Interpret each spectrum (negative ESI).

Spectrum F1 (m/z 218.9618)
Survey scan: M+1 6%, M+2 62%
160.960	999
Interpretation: Composition C8H5Cl2O3-; not identified further. This scan alone may not settle the call. Some main peaks are unassigned, so the spectrum may be mixed. RT = 465 s Energy setting: 35.

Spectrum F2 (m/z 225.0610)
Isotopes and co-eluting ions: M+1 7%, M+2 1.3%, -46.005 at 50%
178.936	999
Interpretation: Ion formula probably C7H13O8-. This scan alone may not settle the call. Some main peaks are unassigned, so the spectrum may be mixed. RT = 451 s Energy setting: 35.

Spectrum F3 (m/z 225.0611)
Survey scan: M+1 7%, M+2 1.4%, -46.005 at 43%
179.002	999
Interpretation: Ion formula probably C7H13O8-. This scan alone may not settle the call. Some main peaks are unassigned, so the spectrum may be mixed. RT = 449 s Energy setting: 35.

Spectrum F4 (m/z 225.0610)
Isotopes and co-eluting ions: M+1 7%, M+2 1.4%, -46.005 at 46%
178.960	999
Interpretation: Ion formula probably C7H13O8-. This ion alone may not settle the call. Some main peaks are unassigned, so the spectrum may be mixed. RT = 468 s Energy setting: 35.

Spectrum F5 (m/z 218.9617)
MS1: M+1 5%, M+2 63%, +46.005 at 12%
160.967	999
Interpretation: Composition C8H5Cl2O3-; not identified further. Some main peaks are unassigned, so the spectrum may be mixed. RT = 464 s Energy setting: 35.

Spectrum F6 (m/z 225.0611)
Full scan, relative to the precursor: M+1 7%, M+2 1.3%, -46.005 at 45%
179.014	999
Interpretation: Composition C7H13O8-; not identified further. This ion alone may not settle the call. Some main peaks are unassigned, so the spectrum may be mixed. RT = 466 s Energy setting: 35.

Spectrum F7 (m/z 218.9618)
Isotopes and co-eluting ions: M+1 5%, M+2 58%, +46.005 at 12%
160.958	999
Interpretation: Composition C8H5Cl2O3-; not identified further. This scan alone may not settle the call. Some main peaks are unassigned, so the spectrum may be mixed. RT = 469 s Energy setting: 35.

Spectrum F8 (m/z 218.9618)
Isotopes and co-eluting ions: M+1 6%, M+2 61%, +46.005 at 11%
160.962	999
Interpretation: Composition C8H5Cl2O3-; not identified further. This scan alone may not settle the call. Some main peaks are unassigned, so the spectrum may be mixed. RT = 455 s Energy setting: 35.

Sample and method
Listed for the study as a whole: Jatropha curcas, blank sample
Acquired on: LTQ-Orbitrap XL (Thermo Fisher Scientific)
Run details: tissue: fruit; dev stage: stage 3; organism: Jatropha curcas
Data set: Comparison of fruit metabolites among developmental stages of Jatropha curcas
